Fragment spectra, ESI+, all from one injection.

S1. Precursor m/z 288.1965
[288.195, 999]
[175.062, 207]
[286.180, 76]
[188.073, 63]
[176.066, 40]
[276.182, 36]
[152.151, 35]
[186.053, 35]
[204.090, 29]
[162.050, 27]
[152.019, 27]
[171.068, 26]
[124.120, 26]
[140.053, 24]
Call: Best ion formula, uncertain: C18H26NO2+. tR 8.9 min.

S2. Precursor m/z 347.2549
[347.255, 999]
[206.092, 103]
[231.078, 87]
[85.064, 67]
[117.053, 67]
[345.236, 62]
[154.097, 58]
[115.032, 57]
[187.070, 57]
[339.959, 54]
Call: Composition C20H36NaO3+; not identified further. This ion alone may not settle the call. tR 8.7 min.

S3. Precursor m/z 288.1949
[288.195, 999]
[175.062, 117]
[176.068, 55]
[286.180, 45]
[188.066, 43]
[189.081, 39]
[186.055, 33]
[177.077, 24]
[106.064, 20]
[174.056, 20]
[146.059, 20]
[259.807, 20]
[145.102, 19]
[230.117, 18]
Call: Composition C18H26NO2+; not identified further. tR 9.4 min.

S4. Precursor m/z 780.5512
[146.981, 999] (C2H5NaO4P+)
[780.551, 619] (precursor)
[597.486, 398]
[721.478, 332] (C39H71NaO8P+ (C3H9N lost))
[184.073, 201]
[598.488, 174]
[722.483, 157]
[575.503, 150] (C37H67O4+)
[86.096, 86] (C5H12N+)
[599.497, 85]
[723.491, 82] (C39H73NaO8P+ (C3H7N lost))
[577.520, 70]
[576.507, 62]
[465.240, 27]
Call: C42H80NNaO8P+; most likely C42H80NO8P as [M+Na]+. No structure assigned. Confidence 0.74. tR 9.0 min.

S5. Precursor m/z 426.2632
[380.223, 999] (C24H30NO3+ (C2H6O lost))
[286.179, 320] (C18H24NO2+)
[381.226, 173]
[312.128, 53]
[287.184, 44]
[163.148, 37]
[424.489, 34]
[211.100, 30]
[398.235, 29]
[382.236, 28]
[272.197, 27]
[95.087, 26]
[162.060, 26]
[140.066, 24]
Call: Best ion formula, uncertain: C26H36NO4+. Confidence 0.68. tR 9.1 min.

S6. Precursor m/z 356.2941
[356.295, 999] (precursor)
[244.169, 515] (C16H22NO+)
[272.199, 216] (C18H26NO+ (C6H12 lost))
[245.172, 209]
[123.116, 61] (C9H15+)
[223.097, 56]
[242.156, 50]
[69.070, 41] (C5H9+)
[191.054, 34]
[354.249, 33]
[211.085, 32]
[146.067, 31]
[86.061, 28]
[99.082, 28]
Call: Best ion formula, uncertain: C24H38NO+. Confidence 0.55. tR 8.7 min.

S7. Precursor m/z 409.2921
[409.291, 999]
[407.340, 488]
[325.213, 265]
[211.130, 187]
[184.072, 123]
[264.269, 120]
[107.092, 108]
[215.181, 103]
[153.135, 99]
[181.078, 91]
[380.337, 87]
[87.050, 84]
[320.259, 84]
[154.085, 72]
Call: Best ion formula, uncertain: C22H42NaO5+. This scan alone may not settle the call. tR 8.5 min.

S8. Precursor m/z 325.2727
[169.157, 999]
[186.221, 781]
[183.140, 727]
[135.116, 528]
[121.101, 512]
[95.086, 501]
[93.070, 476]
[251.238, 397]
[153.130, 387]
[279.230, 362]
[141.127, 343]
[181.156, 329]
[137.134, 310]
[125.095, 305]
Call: Best ion formula, uncertain: C20H37O3+. tR 8.8 min.

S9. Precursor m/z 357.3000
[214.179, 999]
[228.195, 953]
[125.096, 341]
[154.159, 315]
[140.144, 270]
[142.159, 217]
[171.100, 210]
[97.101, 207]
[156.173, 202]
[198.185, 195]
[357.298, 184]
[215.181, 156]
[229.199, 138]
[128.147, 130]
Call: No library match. No formula scored well. Small ions: 154.159 C10H20N+, 142.159 C9H20N+, 140.144 C9H18N+, 125.096 C8H13O+, 97.101 C7H13+. tR 9.1 min.

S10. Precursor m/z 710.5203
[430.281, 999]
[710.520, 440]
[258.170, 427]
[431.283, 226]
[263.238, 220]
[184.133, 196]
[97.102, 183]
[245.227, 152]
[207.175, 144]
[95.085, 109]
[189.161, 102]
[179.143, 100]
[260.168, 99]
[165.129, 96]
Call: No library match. No formula scored well. Small ions: 97.102 C7H13+, 95.085 C7H11+. tR 8.9 min.

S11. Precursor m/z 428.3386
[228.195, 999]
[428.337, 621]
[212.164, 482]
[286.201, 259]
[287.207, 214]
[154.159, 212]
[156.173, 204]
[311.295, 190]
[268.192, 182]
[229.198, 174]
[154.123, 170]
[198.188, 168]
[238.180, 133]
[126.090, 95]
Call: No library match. Candidate ion formulas, none certain: C24H46NO5+ 0.13. Small ions: 154.159 C10H20N+. tR 8.3 min.

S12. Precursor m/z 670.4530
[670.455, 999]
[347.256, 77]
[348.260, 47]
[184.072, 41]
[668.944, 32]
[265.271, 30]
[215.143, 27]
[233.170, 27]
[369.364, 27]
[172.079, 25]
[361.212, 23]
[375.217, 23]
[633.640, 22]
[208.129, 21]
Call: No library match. No formula scored well. tR 8.8 min.

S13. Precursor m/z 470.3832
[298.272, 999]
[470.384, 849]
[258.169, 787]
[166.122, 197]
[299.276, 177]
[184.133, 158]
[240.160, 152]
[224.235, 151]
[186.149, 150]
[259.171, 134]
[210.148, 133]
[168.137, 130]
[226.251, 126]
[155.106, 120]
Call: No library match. Candidate ion formulas, none certain: C27H52NO5+ 0.76. If C27H52NO5+: main product ions: 298.272 C18H36NO2+, 258.169 C13H24NO4+, 240.160 C13H22NO3+, 226.251 C15H32N+, 210.148 C12H20NO2+, 186.149 C10H20NO2+, 184.133 C10H18NO2+, 168.137 C10H18NO+, 166.122 C10H16NO+, 155.106 C9H15O2+. tR 8.8 min.

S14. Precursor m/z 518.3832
[500.374, 999] (C31H50NO4+ (H2O lost))
[501.377, 337]
[452.353, 335] (C30H46NO2+ (CH6O3 lost))
[518.383, 243] (precursor)
[482.367, 169]
[453.357, 151]
[470.365, 146]
[136.062, 132]
[260.163, 108] (C16H22NO2+)
[516.393, 97]
[104.069, 86] (C4H10NO2+)
[471.366, 79]
[188.106, 74] (C12H14NO+)
[502.378, 55]
Call: Composition C31H52NO5+; not identified further. This scan alone may not settle the call. Confidence 0.96. tR 8.7 min.

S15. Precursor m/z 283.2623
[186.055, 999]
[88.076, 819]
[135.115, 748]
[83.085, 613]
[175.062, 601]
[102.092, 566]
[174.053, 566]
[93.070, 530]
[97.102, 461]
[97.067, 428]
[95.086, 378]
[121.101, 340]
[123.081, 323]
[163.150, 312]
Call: Composition C18H35O2+; not identified further. Some main peaks are unassigned, so the spectrum may be mixed. tR 9.1 min.

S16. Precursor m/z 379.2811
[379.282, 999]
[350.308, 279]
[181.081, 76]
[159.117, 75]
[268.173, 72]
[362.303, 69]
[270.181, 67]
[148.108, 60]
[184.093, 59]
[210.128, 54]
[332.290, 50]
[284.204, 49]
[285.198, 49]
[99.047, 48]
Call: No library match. No formula scored well. Small ions: 159.117 C12H15+. tR 9.0 min.

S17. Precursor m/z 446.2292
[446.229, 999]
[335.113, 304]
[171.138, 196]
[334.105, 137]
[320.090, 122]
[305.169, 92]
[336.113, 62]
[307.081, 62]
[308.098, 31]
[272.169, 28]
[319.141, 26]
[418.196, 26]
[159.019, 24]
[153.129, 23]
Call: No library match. No formula scored well. tR 8.5 min.

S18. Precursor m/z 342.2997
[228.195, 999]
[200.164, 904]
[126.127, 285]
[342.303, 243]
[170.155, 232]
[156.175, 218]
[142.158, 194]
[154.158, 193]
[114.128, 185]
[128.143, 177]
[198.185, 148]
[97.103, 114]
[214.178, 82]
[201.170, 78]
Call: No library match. Candidate ion formulas, none certain: C20H40NO3+ 0.87. If right, neutral C20H39NO3, [M+H]+. If C20H40NO3+: fragments: 228.195 C13H26NO2+, 200.164 C11H22NO2+, 198.185 C12H24NO+, 156.175 C10H22N+, 154.158 C10H20N+, 142.158 C9H20N+, 128.143 C8H18N+, 126.127 C8H16N+, 114.128 C7H16N+. tR 8.6 min.

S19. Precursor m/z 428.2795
[428.280, 999] (precursor)
[400.246, 260] (C24H34NO4+ (C2H4 lost))
[286.216, 216] (C19H28NO+)
[354.206, 174] (C22H28NO3+ (C4H10O lost))
[287.187, 73] (C18H25NO2+•)
[356.259, 71] (C23H34NO2+ (C3H4O2 lost))
[286.179, 70] (C18H24NO2+)
[287.222, 58]
[328.227, 46] (C21H30NO2+)
[401.255, 46] (C24H35NO4+•)
[288.200, 43]
[241.110, 36] (C15H15NO2+•)
[174.089, 35]
[173.113, 26]
Call: Best ion formula, uncertain: C26H38NO4+. Confidence 0.53. tR 9.3 min.

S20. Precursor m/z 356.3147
[214.179, 999] (C12H24NO2+)
[228.195, 614] (C13H26NO2+)
[125.095, 371] (C8H13O+)
[140.144, 329] (C9H18N+)
[171.100, 303] (C9H15O3+)
[142.158, 249] (C9H20N+)
[97.102, 245] (C7H13+)
[154.157, 198]
[86.060, 174] (C4H8NO+)
[184.168, 151] (C11H22NO+)
[153.090, 148] (C9H13O2+)
[156.174, 146] (C10H22N+)
[83.086, 143]
[215.183, 136]
Call: Best ion formula, uncertain: C21H42NO3+. Confidence 0.54. tR 9.0 min.

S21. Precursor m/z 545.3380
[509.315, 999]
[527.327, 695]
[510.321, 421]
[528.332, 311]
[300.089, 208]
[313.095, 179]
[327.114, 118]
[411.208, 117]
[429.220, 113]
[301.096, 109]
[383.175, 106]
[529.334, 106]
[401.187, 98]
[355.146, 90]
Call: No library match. No formula scored well. Neutral losses: H2O to 527.327, 2 H2O to 509.315. tR 8.3 min.

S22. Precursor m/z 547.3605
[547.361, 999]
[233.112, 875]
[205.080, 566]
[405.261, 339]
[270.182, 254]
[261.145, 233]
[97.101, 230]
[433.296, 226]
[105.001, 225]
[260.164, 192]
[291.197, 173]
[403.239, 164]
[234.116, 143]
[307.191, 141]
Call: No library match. No formula scored well. Small ions: 97.101 C7H13+. tR 9.3 min.

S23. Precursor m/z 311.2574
[183.137, 999] (C11H19O2+)
[95.085, 292] (C7H11+)
[169.158, 285] (C11H21O+)
[251.236, 224] (C17H31O+ (C2H4O2 lost))
[121.102, 158] (C9H13+)
[109.101, 154] (C8H13+)
[184.140, 140]
[141.127, 132] (C9H17O+)
[81.070, 130] (C6H9+)
[93.070, 113] (C7H9+)
[125.095, 93] (C8H13O+)
[71.086, 70] (C5H11+)
[97.101, 67] (C7H13+)
[279.233, 65] (C18H31O2+ (CH4O lost))
Call: C19H35O3+; most likely C19H34O3 as [M+H]+. No structure assigned. Confidence 0.75. tR 8.4 min.

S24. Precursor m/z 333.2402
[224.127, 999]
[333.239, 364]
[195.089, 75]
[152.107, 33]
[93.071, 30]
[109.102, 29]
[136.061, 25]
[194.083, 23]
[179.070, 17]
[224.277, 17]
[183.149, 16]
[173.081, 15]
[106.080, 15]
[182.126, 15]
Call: Composition C19H34NaO3+; not identified further. This ion alone may not settle the call. Some main peaks are unassigned, so the spectrum may be mixed. tR 8.4 min.

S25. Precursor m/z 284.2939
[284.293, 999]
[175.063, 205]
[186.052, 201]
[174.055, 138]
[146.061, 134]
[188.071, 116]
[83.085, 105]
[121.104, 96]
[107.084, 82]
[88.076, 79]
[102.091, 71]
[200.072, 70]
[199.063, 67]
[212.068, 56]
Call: Best ion formula, uncertain: C18H38NO+. tR 9.1 min.

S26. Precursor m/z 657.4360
[323.184, 999] (C18H27O5+)
[267.122, 937] (C14H19O5+)
[527.302, 300] (C31H43O7+)
[415.174, 273] (C23H27O7+)
[471.237, 251] (C27H35O7+)
[268.125, 212]
[433.186, 187] (C23H29O8+)
[324.187, 165]
[163.110, 85] (C11H15O+)
[416.178, 83]
[259.169, 74] (C17H23O2+)
[489.250, 71]
[528.306, 69]
[219.172, 67] (C15H23O+)
Call: Tentatively CC(C)(C)c1cc(CCC(=O)OCC(CO)(CO)COC(=O)CCc2cc(C(C)(C)C)c(O)c(C(C)(C)C)c2)cc(C(C)(C)C)c1O (C39H60O8, [M+H]+). Class: Benzene and substituted derivatives. Confidence 0.64. tR 8.5 min.
Ranked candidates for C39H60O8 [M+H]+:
0.64 CC(C)(C)c1cc(CCC(=O)OCC(CO)(CO)COC(=O)CCc2cc(C(C)(C)C)c(O)c(C(C)(C)C)c2)cc(C(C)(C)C)c1O
0.07 CC(C)(C)c1cc(CCC(=O)OCC(C)(COC(=O)CCc2cc(C(C)(C)C)c(O)c(C(C)(C)C)c2)C(O)O)cc(C(C)(C)C)c1O
0.29 none of these

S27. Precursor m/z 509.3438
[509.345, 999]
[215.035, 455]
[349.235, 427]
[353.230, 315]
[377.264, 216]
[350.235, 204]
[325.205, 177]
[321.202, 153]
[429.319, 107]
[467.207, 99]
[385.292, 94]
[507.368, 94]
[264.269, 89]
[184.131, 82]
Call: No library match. No formula scored well. tR 9.4 min.

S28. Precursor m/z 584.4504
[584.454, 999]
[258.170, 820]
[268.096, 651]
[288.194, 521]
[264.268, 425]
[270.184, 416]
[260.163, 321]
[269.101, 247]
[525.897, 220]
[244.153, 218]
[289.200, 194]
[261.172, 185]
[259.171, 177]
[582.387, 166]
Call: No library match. No formula scored well. tR 9.3 min.

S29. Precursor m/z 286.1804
[286.178, 999] (precursor)
[175.062, 887] (C10H9NO2+•)
[186.053, 520]
[188.069, 150] (C11H10NO2+ (C7H14 lost))
[214.085, 147] (C13H12NO2+ (C5H12 lost))
[202.088, 145]
[174.053, 120] (C10H8NO2+)
[162.051, 113]
[172.059, 93]
[187.059, 89]
[200.066, 89]
[179.108, 69]
[268.096, 66]
[199.059, 63]
Call: Best ion formula, uncertain: C18H24NO2+. Confidence 0.55. tR 8.9 min.
Ranked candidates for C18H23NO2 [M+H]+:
0.19 1-hydroxy-2-(non-1-en-1-yl)quinolin-4-one, CCCCCCCC=Cc1cc(=O)c2ccccc2n1O
0.04 1-hydroxy-2-[(E)-non-2-enyl]quinolin-4-one, CCCCCCC=CCc1cc(=O)c2ccccc2n1O
0.03 3-(3-cyclohexylpropyl)-4-hydroxy-1H-quinolin-2-one, O=c1[nH]c2ccccc2c(O)c1CCCC1CCCCC1
0.74 none of these

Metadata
Sample origin: Pseudomonas aeruginosa
Mass spectrometer: impact
Run details: setting: static 24-well plate, 37 C; strain: PAO1; medium: Soothill artificial sputum medium; time: 72 h; porcine gastric mucin % w/v: 0.5
Data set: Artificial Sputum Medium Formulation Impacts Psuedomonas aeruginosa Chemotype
Tags: artificial sputum medium, ASM, Biofilm
